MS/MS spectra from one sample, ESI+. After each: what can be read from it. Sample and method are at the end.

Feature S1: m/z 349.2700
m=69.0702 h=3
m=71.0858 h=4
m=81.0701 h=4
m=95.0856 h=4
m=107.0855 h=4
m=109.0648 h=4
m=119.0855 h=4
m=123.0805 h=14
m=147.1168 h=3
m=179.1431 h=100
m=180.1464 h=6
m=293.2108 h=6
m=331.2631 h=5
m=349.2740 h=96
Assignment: By mass alone: 123.0805 C8H11O+. Tentative formulas, best first: C17H37N2O5+ 0.11. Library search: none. Retention time: 288 s.

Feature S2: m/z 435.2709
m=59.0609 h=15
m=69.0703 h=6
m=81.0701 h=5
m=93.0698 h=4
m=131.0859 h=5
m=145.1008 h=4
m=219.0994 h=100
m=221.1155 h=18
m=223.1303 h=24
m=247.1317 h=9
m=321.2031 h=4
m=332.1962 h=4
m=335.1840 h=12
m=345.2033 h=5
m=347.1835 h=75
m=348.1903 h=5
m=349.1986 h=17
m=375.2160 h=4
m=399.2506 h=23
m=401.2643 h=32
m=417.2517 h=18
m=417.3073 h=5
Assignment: Tentative composition C23H40NaO6+. Estimated probability 0.66. Retention time: 290 s.
Annotated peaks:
  375.2160 C20H32NaO5+ loss of C3H8O
  349.1986 C18H30NaO5+ loss of C5H10O
  347.1835 C18H28NaO5+ loss of C5H12O
  345.2033 C19H30NaO4+ loss of C4H10O2
  335.1840 C17H28NaO5+
  321.2031 C17H30NaO4+
  247.1317 C13H20NaO3+
  223.1303 C11H20NaO3+
  221.1155 C11H18NaO3+
  219.0994 C11H16NaO3+
  131.0859 C10H11+
  93.0698 C7H9+
  81.0701 C6H9+
  69.0703 C5H9+

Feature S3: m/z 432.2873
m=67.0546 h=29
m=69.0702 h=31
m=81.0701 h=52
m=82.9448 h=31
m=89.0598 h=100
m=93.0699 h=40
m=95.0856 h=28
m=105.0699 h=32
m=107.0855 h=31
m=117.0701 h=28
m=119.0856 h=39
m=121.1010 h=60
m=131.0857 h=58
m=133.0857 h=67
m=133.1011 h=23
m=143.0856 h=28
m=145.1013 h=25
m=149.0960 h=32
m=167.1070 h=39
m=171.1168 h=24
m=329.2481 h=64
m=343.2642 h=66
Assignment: By mass alone: 171.1168 C13H15+, 145.1013 C11H13+, 143.0856 C11H11+, 133.1011 C10H13+, 131.0857 C10H11+, 121.1010 C9H13+, 119.0856 C9H11+, 117.0701 C9H9+, 107.0855 C8H11+, 105.0699 C8H9+, 95.0856 C7H11+, 93.0699 C7H9+, 89.0598 C4H9O2+, 81.0701 C6H9+, 69.0702 C5H9+, 67.0546 C5H7+. Tentative formulas, best first: C22H43NO5P+ 0.15. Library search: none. Retention time: 290 s.

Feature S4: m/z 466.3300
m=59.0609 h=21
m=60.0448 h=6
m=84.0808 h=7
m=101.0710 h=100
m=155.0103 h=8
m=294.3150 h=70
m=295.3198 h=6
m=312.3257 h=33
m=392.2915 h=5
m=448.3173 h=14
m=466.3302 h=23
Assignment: Tentative composition C23H49NO6P+. This scan alone may not settle the call. Retention time: 294 s.

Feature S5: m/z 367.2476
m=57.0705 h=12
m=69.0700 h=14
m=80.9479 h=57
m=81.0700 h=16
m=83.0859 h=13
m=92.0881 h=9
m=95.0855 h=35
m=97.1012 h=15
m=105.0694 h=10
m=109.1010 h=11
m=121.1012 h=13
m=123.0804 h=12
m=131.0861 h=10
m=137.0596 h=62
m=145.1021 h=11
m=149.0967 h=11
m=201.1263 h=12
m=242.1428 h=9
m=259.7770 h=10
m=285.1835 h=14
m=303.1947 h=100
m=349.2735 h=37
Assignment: Tentative composition C21H35O5+. Estimated probability 0.86. Retention time: 295 s.
Annotated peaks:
  303.1947 C19H27O3+ loss of C2H8O2
  149.0967 C10H13O+
  145.1021 C11H13+
  137.0596 C8H9O2+
  131.0861 C10H11+
  123.0804 C8H11O+
  121.1012 C9H13+
  109.1010 C8H13+
  105.0694 C8H9+
  97.1012 C7H13+
  95.0855 C7H11+
  83.0859 C6H11+
  81.0700 C6H9+
  69.0700 C5H9+
  57.0705 C4H9+
Candidates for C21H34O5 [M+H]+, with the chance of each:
  0.10 Cortolone, CC12CCC(O)CC1CCC1C2C(=O)CC2(C)C1CCC2(O)C(O)CO
  0.90 not listed

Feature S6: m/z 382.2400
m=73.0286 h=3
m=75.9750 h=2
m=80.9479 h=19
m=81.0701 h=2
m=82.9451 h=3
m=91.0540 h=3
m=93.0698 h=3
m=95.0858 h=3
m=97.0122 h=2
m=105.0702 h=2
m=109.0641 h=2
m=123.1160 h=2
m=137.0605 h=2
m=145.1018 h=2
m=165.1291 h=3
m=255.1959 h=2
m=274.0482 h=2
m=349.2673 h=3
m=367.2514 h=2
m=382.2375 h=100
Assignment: By mass alone: 145.1018 C11H13+, 137.0605 C8H9O2+, 105.0702 C8H9+, 95.0858 C7H11+, 93.0698 C7H9+, 91.0540 C7H7+, 81.0701 C6H9+, 73.0286 C3H5O2+. No formula scored well. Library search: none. Retention time: 301 s.

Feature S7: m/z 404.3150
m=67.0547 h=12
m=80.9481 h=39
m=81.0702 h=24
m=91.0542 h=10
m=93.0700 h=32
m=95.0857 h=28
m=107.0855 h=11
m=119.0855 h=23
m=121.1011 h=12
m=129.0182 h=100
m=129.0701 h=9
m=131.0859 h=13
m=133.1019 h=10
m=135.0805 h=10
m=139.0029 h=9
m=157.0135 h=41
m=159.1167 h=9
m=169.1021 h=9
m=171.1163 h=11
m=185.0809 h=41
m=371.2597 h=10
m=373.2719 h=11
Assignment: Tentative composition C25H42NO3+. Retention time: 301 s.

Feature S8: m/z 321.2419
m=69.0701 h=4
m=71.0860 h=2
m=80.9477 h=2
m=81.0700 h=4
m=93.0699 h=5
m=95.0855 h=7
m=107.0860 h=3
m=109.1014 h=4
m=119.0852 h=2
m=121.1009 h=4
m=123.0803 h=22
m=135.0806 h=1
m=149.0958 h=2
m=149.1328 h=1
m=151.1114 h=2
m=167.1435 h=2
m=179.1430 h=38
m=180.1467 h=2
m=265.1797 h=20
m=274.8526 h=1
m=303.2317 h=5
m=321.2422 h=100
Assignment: Tentatively the lipid FA 20:4;O (C20H32O3, [M+H]+). Estimated probability 0.52. Retention time: 303 s.
Annotated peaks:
  321.2422 precursor
  303.2317 C20H31O2+ loss of H2O
  265.1797 C16H25O3+ loss of C4H8
  179.1430 C12H19O+
  167.1435 C11H19O+
  149.0958 C10H13O+
  123.0803 C8H11O+
  121.1009 C9H13+
  119.0852 C9H11+
  109.1014 C8H13+
  107.0860 C8H11+
  95.0855 C7H11+
  93.0699 C7H9+
  81.0700 C6H9+
  71.0860 C5H11+
  69.0701 C5H9+

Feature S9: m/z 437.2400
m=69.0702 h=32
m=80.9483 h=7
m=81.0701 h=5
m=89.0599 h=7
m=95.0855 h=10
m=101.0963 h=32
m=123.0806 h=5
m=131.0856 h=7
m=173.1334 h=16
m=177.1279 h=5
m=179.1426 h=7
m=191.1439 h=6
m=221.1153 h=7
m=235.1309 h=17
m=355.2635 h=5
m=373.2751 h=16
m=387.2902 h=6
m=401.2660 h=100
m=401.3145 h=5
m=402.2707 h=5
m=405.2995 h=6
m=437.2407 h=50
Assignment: By mass alone: 131.0856 C10H11+, 101.0963 C6H13O+, 95.0855 C7H11+, 89.0599 C4H9O2+, 69.0702 C5H9+. No formula scored well. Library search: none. Retention time: 309 s.

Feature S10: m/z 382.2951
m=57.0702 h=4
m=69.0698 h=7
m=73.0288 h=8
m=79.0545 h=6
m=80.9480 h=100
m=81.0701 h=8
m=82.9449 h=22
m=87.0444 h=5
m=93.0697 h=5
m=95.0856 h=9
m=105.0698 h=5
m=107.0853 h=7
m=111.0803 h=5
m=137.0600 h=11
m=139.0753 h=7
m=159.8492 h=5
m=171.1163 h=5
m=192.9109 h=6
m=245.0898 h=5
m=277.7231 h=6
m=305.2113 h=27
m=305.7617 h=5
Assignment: Tentative composition C22H40NO4+. Some main peaks are unassigned, so the spectrum may be mixed. Retention time: 313 s.

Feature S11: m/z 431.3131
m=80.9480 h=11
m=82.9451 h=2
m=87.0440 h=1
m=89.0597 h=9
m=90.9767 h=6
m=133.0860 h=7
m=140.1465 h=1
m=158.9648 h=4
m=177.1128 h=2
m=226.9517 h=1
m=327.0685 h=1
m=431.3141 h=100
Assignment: Tentative composition C27H43O4+. This scan alone may not settle the call. Retention time: 315 s.

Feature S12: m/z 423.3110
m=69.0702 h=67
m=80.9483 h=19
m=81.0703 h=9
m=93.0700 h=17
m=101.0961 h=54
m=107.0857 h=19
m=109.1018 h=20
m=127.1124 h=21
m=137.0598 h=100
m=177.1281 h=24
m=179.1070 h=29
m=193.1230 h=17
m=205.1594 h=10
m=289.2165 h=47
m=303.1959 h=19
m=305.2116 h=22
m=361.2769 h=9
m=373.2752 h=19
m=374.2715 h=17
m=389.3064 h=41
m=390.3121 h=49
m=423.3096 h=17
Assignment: Tentative composition C25H43O5+. Another ion of the same compound would help confirm this. Estimated probability 0.57. Retention time: 317 s.
Annotated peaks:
  423.3096 precursor
  373.2752 C24H37O3+ loss of CH6O2
  305.2116 C19H29O3+
  289.2165 C19H29O2+
  205.1594 C14H21O+
  193.1230 C12H17O2+
  179.1070 C11H15O2+
  177.1281 C12H17O+
  137.0598 C8H9O2+
  127.1124 C8H15O+
  109.1018 C8H13+
  107.0857 C8H11+
  101.0961 C6H13O+
  93.0700 C7H9+
  81.0703 C6H9+
  69.0702 C5H9+

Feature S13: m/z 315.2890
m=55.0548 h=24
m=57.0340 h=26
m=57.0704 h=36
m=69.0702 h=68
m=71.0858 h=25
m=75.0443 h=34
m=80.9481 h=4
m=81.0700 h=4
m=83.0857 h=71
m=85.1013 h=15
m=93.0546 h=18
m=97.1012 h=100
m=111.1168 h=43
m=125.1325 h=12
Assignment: Likely the lipid MG O-16:1 (C19H38O3, [M+H]+). Estimated probability 0.71. Retention time: 317 s.
Annotated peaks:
  125.1325 C9H17+
  111.1168 C8H15+
  97.1012 C7H13+
  93.0546 C3H9O3+
  85.1013 C6H13+
  83.0857 C6H11+
  75.0443 C3H7O2+
  71.0858 C5H11+
  69.0702 C5H9+
  57.0704 C4H9+
  57.0340 C3H5O+
  55.0548 C4H7+

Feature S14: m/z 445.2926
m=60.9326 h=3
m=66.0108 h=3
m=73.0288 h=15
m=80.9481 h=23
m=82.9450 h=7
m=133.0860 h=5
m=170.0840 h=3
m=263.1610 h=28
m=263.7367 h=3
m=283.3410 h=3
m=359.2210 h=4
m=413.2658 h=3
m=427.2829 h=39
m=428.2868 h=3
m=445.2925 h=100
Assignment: Mass differences fit H2O to 427.2829. By mass alone: 133.0860 C6H13O3+, 73.0288 C3H5O2+. No formula scored well. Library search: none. Retention time: 320 s.

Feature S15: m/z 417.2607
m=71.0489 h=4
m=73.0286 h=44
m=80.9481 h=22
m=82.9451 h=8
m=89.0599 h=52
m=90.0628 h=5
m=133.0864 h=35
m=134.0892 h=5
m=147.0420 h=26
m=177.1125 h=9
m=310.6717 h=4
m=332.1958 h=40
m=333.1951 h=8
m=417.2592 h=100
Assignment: Tentative formulas, best first: C23H38NaO5+ 0.51. If right, neutral C23H38O5, [M+Na]+. If C23H38NaO5+: fragments: 147.0420 C7H8NaO2+, 73.0286 C3H5O2+, 71.0489 C4H7O+. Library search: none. Retention time: 326 s.

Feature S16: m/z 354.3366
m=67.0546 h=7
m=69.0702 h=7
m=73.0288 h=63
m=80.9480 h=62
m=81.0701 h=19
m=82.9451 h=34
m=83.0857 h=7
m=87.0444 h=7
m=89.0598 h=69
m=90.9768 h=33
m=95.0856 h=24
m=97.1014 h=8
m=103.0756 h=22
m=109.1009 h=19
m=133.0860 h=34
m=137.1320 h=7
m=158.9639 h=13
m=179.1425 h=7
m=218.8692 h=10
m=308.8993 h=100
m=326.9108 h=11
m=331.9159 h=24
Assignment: Ion formula C22H44NO2+; adduct and structure open. This scan alone may not settle the call. Some main peaks are unassigned, so the spectrum may be mixed. Retention time: 328 s.

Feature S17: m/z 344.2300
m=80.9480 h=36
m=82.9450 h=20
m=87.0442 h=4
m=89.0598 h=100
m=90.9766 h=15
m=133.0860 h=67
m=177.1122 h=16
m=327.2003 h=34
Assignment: By mass alone: 133.0860 C6H13O3+, 89.0598 C4H9O2+. No formula scored well. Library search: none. Retention time: 331 s.

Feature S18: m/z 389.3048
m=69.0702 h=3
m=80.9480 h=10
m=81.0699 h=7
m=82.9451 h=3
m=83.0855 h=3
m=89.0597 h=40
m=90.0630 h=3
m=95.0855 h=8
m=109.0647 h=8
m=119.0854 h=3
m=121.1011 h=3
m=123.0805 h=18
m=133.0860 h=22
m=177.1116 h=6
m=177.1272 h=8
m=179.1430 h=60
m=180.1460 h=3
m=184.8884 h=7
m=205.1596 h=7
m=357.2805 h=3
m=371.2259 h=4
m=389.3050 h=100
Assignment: Tentative composition C25H41O3+. Estimated probability 0.82. Retention time: 337 s.
Annotated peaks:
  389.3050 precursor
  357.2805 C24H37O2+ loss of CH4O
  205.1596 C14H21O+
  179.1430 C12H19O+
  177.1272 C12H17O+
  123.0805 C8H11O+
  121.1011 C9H13+
  119.0854 C9H11+
  109.0647 C7H9O+
  95.0855 C7H11+
  83.0855 C6H11+
  81.0699 C6H9+
  69.0702 C5H9+

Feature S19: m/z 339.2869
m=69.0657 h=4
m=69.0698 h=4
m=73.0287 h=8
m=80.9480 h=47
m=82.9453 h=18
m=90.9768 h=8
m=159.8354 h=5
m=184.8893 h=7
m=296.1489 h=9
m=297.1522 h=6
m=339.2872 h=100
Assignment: By mass alone: 73.0287 C3H5O2+, 69.0698 C5H9+. No formula scored well. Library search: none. Retention time: 337 s.

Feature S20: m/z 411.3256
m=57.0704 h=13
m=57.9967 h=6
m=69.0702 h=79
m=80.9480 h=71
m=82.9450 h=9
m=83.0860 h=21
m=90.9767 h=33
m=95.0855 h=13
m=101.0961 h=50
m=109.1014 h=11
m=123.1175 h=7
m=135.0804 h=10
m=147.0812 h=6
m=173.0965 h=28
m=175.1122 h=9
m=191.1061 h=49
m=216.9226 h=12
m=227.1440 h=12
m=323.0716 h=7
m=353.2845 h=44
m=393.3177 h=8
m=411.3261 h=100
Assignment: Tentative composition C28H43O2+. Class: Steroids and steroid derivatives. Estimated probability 0.87. Retention time: 341 s.
Annotated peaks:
  411.3261 precursor
  353.2845 C25H37O+ loss of C3H6O
  227.1440 C16H19O+
  191.1061 C12H15O2+
  175.1122 C12H15O+
  173.0965 C12H13O+
  147.0812 C10H11O+
  135.0804 C9H11O+
  123.1175 C9H15+
  109.1014 C8H13+
  101.0961 C6H13O+
  95.0855 C7H11+
  83.0860 C6H11+
  69.0702 C5H9+
  57.0704 C4H9+
Candidates, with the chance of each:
  0.10 Ergosterol peroxide, CC(C)C(C)C=CC(C)C1CCC2C1(C)CCC1C23C=CC2(CC(O)CCC12C)OO3 as [M+H-H2O]+
  0.07 CC(C)=C(C)CCC(C)C1CCC2C3C4OC4C4=CC(=O)CCC4(C)C3CCC12C as [M+H]+
  0.05 CC(C)=C(C)CCC(C)C1CCC2C3=CC(O)C4=CC(=O)CCC4(C)C3CCC21C as [M+H]+
  0.78 not listed

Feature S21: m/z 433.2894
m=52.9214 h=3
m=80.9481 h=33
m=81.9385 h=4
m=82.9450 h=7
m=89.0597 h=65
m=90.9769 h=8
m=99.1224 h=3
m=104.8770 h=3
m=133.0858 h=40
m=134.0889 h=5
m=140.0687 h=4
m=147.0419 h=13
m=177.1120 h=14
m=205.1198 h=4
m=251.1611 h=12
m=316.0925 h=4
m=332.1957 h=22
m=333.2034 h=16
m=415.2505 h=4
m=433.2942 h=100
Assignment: Tentative composition C24H42NaO5+. Estimated probability 0.57. Retention time: 343 s.
Annotated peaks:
  433.2942 precursor
  333.2034 C18H30NaO4+
  332.1957 C18H29NaO4+•
  251.1611 C13H24NaO3+
  205.1198 C11H18NaO2+
  147.0419 C7H8NaO2+

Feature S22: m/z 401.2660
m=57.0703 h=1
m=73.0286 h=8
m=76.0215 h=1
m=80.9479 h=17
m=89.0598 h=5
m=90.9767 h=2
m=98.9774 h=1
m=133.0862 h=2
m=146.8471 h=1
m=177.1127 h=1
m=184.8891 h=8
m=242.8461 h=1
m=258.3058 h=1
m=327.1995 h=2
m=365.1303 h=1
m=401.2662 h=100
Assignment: Ion formula C23H38NaO4+; adduct and structure open. Another ion of the same compound would help confirm this. Retention time: 346 s.

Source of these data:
Source given for the study: environmental samples
MS platform: Q Exactive
Preparation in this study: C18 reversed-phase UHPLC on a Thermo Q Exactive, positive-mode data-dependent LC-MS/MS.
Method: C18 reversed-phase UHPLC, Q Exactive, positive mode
Title: EMP 500 Metabolomics
Repository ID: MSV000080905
